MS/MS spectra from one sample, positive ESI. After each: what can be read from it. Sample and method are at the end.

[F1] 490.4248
149.0959: 10.60 = C10H13O+
153.0883: 14.59
165.0898: 47.17 = C10H13O2+
166.0954: 9.37
207.0711: 7.84
207.0999: 86.04 = C12H15O3+
473.3981: 100.00 = C31H53O3+ loss of NH3
474.3988: 24.73
488.3597: 9.37
490.4208: 7.68 = C31H56NO3+ precursor
Call: [M+NH4]+ of C31H52O3; probably alpha-TOCHOPHERYL ACETATE, CC(=O)Oc1c(C)c(C)c2c(c1C)CCC(C)(CCCC(C)CCCC(C)CCCC(C)C)O2 or a near isomer. Class: Prenol lipids. Eluted at 847 s.
Ranked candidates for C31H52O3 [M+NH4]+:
alpha-TOCHOPHERYL ACETATE, CC(=O)Oc1c(C)c(C)c2c(c1C)CCC(C)(CCCC(C)CCCC(C)CCCC(C)C)O2: 0.75
not listed: 0.25

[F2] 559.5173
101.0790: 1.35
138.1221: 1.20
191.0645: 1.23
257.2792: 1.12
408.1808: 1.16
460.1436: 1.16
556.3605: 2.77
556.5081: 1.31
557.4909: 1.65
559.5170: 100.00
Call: The ion is C34H68N2NaO2+. Another ion of the same compound would help confirm this. Eluted at 863 s.

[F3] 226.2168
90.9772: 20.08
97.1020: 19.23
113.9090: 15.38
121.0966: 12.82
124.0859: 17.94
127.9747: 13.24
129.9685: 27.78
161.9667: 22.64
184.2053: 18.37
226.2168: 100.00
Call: Precursor loses C2H2O to 184.2053. No confident formula. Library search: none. Eluted at 861 s.

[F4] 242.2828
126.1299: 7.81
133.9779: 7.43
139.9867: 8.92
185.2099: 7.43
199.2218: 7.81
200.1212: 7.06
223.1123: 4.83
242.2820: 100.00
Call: Tentative composition C16H36N+. This scan alone may not settle the call. Eluted at 857 s.

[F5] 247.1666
83.0584: 7.90
124.0865: 100.00 = C6H10N3+
135.1186: 8.81
148.0841: 11.55
165.1153: 12.16
166.1150: 16.71
176.0762: 10.33
181.9766: 8.51
199.9830: 12.16
247.1697: 23.40
Call: Tentative composition C12H19N6+. This scan alone may not settle the call. Eluted at 854 s.

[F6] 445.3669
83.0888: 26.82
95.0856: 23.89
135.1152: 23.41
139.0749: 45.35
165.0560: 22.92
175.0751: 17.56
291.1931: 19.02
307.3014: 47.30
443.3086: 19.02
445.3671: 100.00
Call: Tentative composition C29H49O3+. Eluted at 854 s.

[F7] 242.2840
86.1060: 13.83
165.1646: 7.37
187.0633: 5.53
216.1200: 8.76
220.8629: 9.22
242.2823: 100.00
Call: Tentative composition C16H36N+. Eluted at 847 s.

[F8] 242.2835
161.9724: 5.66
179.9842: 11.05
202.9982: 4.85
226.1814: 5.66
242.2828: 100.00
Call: The ion is C16H36N+. Eluted at 855 s.

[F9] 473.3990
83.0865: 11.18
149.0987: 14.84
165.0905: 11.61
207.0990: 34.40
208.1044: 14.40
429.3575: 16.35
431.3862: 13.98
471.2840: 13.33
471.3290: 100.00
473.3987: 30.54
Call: The ion is C31H53O3+. This scan alone may not settle the call. Some main peaks are unassigned, so the spectrum may be mixed. Eluted at 849 s.

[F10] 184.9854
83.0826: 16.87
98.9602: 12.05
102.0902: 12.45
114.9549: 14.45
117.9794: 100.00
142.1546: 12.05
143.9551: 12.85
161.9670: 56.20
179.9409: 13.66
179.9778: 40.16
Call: Likely inorganic or metal-containing ion. Eluted at 852 s.

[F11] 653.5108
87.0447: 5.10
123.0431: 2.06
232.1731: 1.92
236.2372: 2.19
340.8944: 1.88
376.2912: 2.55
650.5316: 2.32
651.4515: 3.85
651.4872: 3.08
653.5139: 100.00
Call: Fragments with one fitting formula: 123.0431 C7H7O2+. No confident formula. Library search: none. Eluted at 859 s.

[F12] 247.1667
107.0629: 11.11
124.0865: 100.00 = C6H10N3+
148.0871: 25.49 = C8H10N3+ loss of C4H9N3
149.0909: 7.84
165.1115: 16.99
184.1972: 6.21
189.0117: 5.88
213.0063: 5.88
230.1379: 6.54
247.1629: 33.33 = C12H19N6+ precursor
Call: Tentative composition C12H19N6+. This scan alone may not settle the call. Eluted at 855 s.

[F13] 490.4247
111.1169: 3.75
137.0947: 3.34
165.0906: 38.82 = C10H13O2+
207.1004: 79.79 = C12H15O3+
208.1033: 5.38
209.1055: 4.40
258.1518: 4.16
473.3968: 100.00 = C31H53O3+ loss of NH3
474.4023: 21.86
475.3984: 4.97
Call: [M+NH4]+ of C31H52O3; probably alpha-TOCHOPHERYL ACETATE, CC(=O)Oc1c(C)c(C)c2c(c1C)CCC(C)(CCCC(C)CCCC(C)CCCC(C)C)O2 or a near isomer. Class: Prenol lipids. Eluted at 846 s.
Ranked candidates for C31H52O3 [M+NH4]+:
alpha-TOCHOPHERYL ACETATE, CC(=O)Oc1c(C)c(C)c2c(c1C)CCC(C)(CCCC(C)CCCC(C)CCCC(C)C)O2: 0.76
not listed: 0.24

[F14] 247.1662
123.0818: 6.39
124.0861: 100.00 = C6H10N3+
125.0829: 9.40
135.1163: 7.52
165.1137: 9.77 = C8H13N4+ loss of C4H6N2
190.1135: 12.03
206.1470: 10.53
207.1630: 11.28
211.1313: 8.27
247.1672: 28.96 = C12H19N6+ precursor
Call: Tentative composition C12H19N6+. This scan alone may not settle the call. Eluted at 862 s.

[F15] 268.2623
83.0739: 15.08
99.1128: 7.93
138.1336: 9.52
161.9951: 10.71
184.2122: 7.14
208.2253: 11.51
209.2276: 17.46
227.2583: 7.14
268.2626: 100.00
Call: Tentative composition C17H34NO+. This scan alone may not settle the call. Eluted at 862 s.

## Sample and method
Source: Mus musculus
Instrument: maXis
Health: autism spectrum disorder model
Data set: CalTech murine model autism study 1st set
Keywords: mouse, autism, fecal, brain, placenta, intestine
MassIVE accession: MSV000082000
